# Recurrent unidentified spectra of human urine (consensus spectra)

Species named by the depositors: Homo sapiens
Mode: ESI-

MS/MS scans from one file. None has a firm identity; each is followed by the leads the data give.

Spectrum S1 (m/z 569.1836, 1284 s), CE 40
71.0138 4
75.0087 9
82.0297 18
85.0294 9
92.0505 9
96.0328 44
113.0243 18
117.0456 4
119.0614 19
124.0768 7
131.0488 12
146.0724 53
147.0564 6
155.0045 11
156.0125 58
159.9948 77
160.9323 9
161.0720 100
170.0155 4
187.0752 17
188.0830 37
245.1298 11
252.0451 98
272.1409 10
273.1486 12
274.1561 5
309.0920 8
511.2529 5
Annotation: Low-mass fragments fit 113.0243 C5H5O3-, 92.0505 C6H6N-, 85.0294 C4H5O2-, 82.0297 C4H4NO-, 75.0087 C2H3O3-. No confident formula. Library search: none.

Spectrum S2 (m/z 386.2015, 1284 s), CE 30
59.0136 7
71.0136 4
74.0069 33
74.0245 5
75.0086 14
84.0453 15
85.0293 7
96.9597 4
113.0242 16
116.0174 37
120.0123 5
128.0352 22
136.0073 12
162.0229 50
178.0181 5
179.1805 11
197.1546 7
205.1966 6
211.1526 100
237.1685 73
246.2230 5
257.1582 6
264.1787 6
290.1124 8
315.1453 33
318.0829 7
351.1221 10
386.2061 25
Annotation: Ion formula probably C19H32NO5S-. Confidence 0.51.
Assigned peaks: 59.0136 = C2H3O2-; 74.0069 = C2H4NS-; 74.0245 = C2H4NO2-; 84.0453 = C4H6NO-; 85.0293 = C4H5O2-; 96.9597 = HO4S-; 113.0242 = C5H5O3-; 116.0174 = C4H6NOS-; 120.0123 = C3H6NO2S-; 128.0352 = C5H6NO3-; 136.0073 = C3H6NO3S-; 162.0229 = C5H8NO3S-; 178.0181 = C5H8NO4S-; 179.1805 = C13H23-; 197.1546 = C12H21O2-; 205.1966 = C15H25-; 211.1526 = C13H23S-; 237.1685 = C15H25S-; 246.2230 = C17H28N-; 257.1582 = C14H25O2S-; 264.1787 = C16H26NS-

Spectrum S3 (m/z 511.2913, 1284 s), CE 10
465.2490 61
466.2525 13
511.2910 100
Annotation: Ion formula probably C27H43O9-. Confidence 0.85.
Assigned peaks: 465.2490 = C25H37O8-; 511.2910 = C27H43O9- (precursor)

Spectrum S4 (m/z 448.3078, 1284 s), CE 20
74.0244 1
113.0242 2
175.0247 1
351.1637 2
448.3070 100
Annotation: C26H42NO5-; most likely C26H43NO5 as [M-H]-. No structure assigned.

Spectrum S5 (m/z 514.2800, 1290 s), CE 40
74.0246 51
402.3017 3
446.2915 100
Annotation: Low-mass fragments fit 74.0246 C2H4NO2-. Tentative formulas, best first: C29H40NO7-, score 0.34. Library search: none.

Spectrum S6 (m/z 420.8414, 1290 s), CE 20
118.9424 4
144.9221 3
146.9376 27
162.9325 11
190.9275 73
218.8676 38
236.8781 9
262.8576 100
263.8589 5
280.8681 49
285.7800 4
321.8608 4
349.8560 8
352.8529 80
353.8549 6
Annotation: Likely inorganic or metal-containing ion. Confidence 0.80.

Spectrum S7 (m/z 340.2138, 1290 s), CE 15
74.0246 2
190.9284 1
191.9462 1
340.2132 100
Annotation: C18H30NO5-; most likely C18H31NO5 as [M-H]-. No structure assigned. Confidence 0.74.
Assigned peaks: 74.0246 = C2H4NO2-; 340.2132 = C18H30NO5- (precursor)

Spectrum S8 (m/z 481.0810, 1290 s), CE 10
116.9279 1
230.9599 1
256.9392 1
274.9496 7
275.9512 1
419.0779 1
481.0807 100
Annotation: Likely inorganic or metal-containing ion. A better scan would help confirm this. Confidence 0.78.

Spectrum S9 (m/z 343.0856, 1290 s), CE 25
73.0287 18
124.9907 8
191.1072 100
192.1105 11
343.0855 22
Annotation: Low-mass fragments fit 73.0287 C3H5O2-. Tentative formulas, best first: C15H19O7S-, score 0.32. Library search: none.

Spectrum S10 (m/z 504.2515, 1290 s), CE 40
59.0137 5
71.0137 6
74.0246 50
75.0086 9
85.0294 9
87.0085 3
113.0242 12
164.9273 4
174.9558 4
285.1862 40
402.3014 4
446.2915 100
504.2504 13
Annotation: Low-mass fragments fit 113.0242 C5H5O3-, 85.0294 C4H5O2-, 75.0086 C2H3O3-, 74.0246 C2H4NO2-, 71.0137 C3H3O2-, 59.0137 C2H3O2-. No confident formula. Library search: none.

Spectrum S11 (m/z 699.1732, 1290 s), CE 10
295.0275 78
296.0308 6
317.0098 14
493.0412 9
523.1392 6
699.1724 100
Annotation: Tentative formulas, best first: C29H35N2O16S-, score 0.25. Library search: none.

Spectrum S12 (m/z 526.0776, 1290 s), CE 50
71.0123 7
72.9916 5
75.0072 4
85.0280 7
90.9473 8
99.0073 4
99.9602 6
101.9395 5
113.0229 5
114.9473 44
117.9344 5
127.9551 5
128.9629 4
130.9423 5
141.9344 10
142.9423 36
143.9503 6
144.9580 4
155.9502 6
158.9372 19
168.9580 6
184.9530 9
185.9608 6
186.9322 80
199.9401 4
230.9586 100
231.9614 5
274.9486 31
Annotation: Likely inorganic or metal-containing ion. A better scan would help confirm this. Confidence 0.78.

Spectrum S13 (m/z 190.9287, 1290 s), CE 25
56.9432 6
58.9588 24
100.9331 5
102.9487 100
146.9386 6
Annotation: Likely inorganic or metal-containing ion. Confidence 0.80.

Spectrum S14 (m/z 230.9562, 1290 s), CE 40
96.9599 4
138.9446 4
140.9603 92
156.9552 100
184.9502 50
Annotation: Likely inorganic or metal-containing ion. A better scan would help confirm this. Confidence 0.78.

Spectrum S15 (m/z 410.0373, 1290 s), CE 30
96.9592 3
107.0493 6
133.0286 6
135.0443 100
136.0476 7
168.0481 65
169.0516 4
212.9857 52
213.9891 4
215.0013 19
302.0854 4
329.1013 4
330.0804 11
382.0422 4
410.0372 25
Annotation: Neutral losses: SO3 to 330.0804. Tentative formulas, best first: C17H16NO7S2-, score 0.52. Under C17H16NO7S2-: assigned ions: 330.0804 C17H16NO4S-, 215.0013 C8H7O5S-, 212.9857 C8H5O5S-, 168.0481 C8H10NOS-, 135.0443 C8H7O2-, 133.0286 C8H5O2-, 107.0493 C7H7O-. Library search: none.
